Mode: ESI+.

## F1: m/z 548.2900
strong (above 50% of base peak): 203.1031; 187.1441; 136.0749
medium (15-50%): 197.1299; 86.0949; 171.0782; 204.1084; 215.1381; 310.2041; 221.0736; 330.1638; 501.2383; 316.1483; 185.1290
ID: Unknown. Elutes at 3.1 min.

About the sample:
Species: Pseudomonas aeruginosa
Instrument: maXis
Treatment: no bicarbonate (control)
Strain: PACF08
Dataset: Bicarbonate and Pseudomonas 3D
